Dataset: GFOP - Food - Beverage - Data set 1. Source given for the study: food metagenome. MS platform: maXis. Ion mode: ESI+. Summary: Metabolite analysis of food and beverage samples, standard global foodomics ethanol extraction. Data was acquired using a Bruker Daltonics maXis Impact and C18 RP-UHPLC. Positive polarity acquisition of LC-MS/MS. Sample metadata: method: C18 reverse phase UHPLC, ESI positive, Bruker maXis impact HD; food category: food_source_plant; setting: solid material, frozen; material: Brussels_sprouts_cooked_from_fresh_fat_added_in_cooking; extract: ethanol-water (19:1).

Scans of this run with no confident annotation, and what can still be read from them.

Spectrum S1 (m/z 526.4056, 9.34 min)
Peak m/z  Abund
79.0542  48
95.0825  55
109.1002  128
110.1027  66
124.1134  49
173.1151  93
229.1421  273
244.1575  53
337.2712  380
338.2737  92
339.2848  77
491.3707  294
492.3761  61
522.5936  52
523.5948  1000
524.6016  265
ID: Ion formula probably C30H56NO6+. Another ion of the same compound would help confirm this. Much of the strong signal is not assigned to this ion.

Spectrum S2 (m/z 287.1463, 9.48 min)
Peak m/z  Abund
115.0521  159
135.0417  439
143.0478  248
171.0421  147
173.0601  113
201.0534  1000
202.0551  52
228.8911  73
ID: Ion formula probably C17H20NO3+. What was isolated is the M+1 isotope of that ion. Estimated probability 0.65.

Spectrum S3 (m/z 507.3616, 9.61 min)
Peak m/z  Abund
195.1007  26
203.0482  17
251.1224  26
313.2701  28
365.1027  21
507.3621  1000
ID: Ion formula probably C28H52NaO6+.
Peak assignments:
  m/z 507.3621 C28H52NaO6+ precursor
  m/z 313.2701 C19H37O3+ loss of C9H15NaO3
  m/z 251.1224 C12H20NaO4+

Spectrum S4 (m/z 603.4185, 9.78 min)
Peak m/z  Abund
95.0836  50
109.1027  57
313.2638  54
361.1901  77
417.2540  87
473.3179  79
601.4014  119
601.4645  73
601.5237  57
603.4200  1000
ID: Ion formula probably C40H57O4+. What was isolated is the M+2 isotope of that ion.

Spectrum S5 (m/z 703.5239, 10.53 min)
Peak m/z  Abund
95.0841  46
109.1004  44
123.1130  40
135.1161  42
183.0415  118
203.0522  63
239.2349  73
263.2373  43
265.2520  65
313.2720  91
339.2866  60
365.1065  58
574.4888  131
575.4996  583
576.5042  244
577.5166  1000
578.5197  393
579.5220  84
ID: C39H76O8P+; most likely C39H75O8P as [M+H]+. No structure assigned. Likely class: Glycerophospholipids. Estimated probability 0.90.
Structure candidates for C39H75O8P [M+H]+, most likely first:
  1-palmitoyl-2-oleoyl-glycero-3-phosphoethanol, CCCCCCCCC=CCCCCCCCC(=O)OC(COC(=O)CCCCCCCCCCCCCCC)COP(=O)(O)OCC 0.30
  CCCCCCCCC=CCCCCCCCC(=O)OCC(COP(=O)(O)OCC)OC(=O)CCCCCCCCCCCCCCC 0.08
  none of these 0.62
Peak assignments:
  m/z 577.5166 C37H69O4+ loss of C2H7O4P
  m/z 339.2866 C21H39O3+
  m/z 313.2720 C19H37O3+
  m/z 265.2520 C18H33O+
  m/z 263.2373 C18H31O+
  m/z 239.2349 C16H31O+
  m/z 135.1161 C10H15+
  m/z 109.1004 C8H13+
  m/z 95.0841 C7H11+

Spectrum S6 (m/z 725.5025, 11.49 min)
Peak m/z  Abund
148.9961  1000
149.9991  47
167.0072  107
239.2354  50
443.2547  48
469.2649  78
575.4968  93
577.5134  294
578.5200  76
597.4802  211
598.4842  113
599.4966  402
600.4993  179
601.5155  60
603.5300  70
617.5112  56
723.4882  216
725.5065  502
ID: C39H75NaO8P+; most likely C39H75O8P as [M+Na]+. No structure assigned. Likely class: Glycerophospholipids. Estimated probability 0.98.
Structure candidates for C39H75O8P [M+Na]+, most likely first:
  1-palmitoyl-2-oleoyl-glycero-3-phosphoethanol, CCCCCCCCC=CCCCCCCCC(=O)OC(COC(=O)CCCCCCCCCCCCCCC)COP(=O)(O)OCC 0.30
  CCCCCCCCC=CCCCCCCCC(=O)OCC(COP(=O)(O)OCC)OC(=O)CCCCCCCCCCCCCCC 0.11
  none of these 0.59
Peak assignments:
  m/z 725.5065 C39H75NaO8P+ precursor
  m/z 603.5300 C37H72NaO4+ loss of C2H3O4P
  m/z 601.5155 C37H70NaO4+ loss of C2H5O4P
  m/z 469.2649 C23H43NaO6P+
  m/z 239.2354 C16H31O+
  m/z 167.0072 C2H9NaO5P+
  m/z 148.9961 C2H7NaO4P+

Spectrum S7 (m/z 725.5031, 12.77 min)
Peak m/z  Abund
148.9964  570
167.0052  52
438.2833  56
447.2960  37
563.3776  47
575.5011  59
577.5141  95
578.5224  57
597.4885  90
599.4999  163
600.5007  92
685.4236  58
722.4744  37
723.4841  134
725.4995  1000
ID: C39H75NaO8P+; most likely C39H75O8P as [M+Na]+. No structure assigned. Likely class: Glycerophospholipids. Estimated probability 0.95.
Structure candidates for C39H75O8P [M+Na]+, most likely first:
  1-palmitoyl-2-oleoyl-glycero-3-phosphoethanol, CCCCCCCCC=CCCCCCCCC(=O)OC(COC(=O)CCCCCCCCCCCCCCC)COP(=O)(O)OCC 0.30
  CCCCCCCCC=CCCCCCCCC(=O)OCC(COP(=O)(O)OCC)OC(=O)CCCCCCCCCCCCCCC 0.11
  none of these 0.59
Peak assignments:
  m/z 725.4995 C39H75NaO8P+ precursor
  m/z 599.4999 C37H68NaO4+ loss of C2H7O4P
  m/z 563.3776 C31H57NaO5P+ loss of C8H18O3
  m/z 148.9964 C2H7NaO4P+

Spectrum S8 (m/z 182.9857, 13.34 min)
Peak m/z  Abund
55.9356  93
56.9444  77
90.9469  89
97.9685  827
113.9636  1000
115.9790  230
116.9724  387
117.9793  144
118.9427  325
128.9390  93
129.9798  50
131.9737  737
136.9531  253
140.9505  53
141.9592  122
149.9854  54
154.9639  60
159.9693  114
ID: Reads as inorganic or metal-containing ion. Estimated probability 0.80.
